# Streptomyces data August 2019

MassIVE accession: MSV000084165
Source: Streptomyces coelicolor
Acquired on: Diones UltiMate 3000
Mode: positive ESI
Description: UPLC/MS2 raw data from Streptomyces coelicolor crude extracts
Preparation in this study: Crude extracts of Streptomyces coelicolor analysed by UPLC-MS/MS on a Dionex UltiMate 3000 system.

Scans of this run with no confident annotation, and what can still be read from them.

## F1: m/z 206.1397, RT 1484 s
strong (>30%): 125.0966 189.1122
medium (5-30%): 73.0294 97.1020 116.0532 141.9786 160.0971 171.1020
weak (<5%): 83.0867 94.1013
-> The ion is C9H20NO4+.

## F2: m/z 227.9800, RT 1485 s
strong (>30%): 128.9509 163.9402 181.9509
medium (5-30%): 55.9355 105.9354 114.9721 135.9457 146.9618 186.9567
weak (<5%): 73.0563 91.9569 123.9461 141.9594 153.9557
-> Likely inorganic or metal-containing ion. Confidence 0.80.

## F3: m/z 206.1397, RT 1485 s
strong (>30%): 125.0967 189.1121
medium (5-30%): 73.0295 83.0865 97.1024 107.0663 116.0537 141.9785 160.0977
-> The ion is C9H20NO4+.

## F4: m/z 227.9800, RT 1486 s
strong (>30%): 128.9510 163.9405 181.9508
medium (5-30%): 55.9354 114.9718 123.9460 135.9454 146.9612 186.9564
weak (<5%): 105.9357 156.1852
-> Likely inorganic or metal-containing ion. Confidence 0.80.

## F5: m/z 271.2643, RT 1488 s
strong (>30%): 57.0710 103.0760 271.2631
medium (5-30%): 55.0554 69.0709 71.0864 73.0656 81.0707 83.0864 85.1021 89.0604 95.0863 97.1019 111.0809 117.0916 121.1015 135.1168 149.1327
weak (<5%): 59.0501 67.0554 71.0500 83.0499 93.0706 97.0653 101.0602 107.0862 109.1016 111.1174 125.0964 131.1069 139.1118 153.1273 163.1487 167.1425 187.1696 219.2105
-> Low-mass fragments fit 117.0916 C6H13O2+, 111.1174 C8H15+, 103.0760 C5H11O2+, 97.1019 C7H13+, 89.0604 C4H9O2+, 85.1021 C6H13+, 83.0864 C6H11+, 73.0656 C4H9O+, 71.0864 C5H11+.

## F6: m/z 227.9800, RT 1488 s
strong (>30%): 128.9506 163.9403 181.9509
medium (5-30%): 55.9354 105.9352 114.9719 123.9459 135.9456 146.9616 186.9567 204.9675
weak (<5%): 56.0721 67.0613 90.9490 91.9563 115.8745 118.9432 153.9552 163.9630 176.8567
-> Likely inorganic or metal-containing ion. Confidence 0.80.

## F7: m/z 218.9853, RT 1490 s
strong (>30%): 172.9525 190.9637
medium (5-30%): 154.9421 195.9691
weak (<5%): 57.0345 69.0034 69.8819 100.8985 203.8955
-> Likely inorganic or metal-containing ion. Confidence 0.80.

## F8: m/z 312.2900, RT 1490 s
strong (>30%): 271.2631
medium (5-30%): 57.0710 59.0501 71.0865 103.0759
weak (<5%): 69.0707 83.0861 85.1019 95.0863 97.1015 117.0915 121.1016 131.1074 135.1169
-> Ion formula probably C19H38NO2+.

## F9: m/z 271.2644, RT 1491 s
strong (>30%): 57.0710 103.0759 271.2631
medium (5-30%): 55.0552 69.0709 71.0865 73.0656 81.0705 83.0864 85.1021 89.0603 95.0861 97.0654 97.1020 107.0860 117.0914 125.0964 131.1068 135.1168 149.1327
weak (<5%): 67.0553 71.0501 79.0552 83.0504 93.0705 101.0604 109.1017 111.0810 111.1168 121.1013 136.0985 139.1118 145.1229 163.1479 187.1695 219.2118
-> Low-mass fragments fit 117.0914 C6H13O2+, 103.0759 C5H11O2+, 97.1020 C7H13+, 89.0603 C4H9O2+, 85.1021 C6H13+, 83.0864 C6H11+, 73.0656 C4H9O+.

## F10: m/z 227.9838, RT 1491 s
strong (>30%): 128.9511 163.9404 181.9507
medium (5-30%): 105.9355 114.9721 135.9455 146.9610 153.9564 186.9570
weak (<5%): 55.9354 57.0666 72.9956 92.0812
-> Likely inorganic or metal-containing ion. Confidence 0.80.

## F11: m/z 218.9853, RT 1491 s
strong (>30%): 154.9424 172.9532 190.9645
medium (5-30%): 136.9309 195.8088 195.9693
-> Likely inorganic or metal-containing ion. Confidence 0.80.

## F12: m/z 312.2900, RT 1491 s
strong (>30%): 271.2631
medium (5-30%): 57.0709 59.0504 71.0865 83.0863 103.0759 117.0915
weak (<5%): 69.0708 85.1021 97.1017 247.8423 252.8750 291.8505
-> Ion formula probably C19H38NO2+.

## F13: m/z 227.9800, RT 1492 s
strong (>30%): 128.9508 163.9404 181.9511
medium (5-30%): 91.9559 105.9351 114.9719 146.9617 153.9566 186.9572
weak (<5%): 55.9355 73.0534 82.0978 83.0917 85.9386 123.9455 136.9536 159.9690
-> Likely inorganic or metal-containing ion. Confidence 0.80.

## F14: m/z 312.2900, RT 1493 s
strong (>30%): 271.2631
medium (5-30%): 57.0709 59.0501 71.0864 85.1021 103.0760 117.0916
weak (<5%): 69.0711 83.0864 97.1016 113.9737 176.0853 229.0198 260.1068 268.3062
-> Ion formula probably C19H38NO2+.

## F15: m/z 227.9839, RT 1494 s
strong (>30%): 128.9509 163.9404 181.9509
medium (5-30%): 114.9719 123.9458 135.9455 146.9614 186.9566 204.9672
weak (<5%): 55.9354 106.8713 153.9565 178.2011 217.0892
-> Likely inorganic or metal-containing ion. Confidence 0.80.

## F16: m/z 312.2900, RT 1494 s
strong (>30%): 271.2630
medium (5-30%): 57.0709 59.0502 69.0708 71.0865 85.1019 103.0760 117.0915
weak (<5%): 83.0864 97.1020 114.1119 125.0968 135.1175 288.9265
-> Ion formula probably C19H38NO2+.
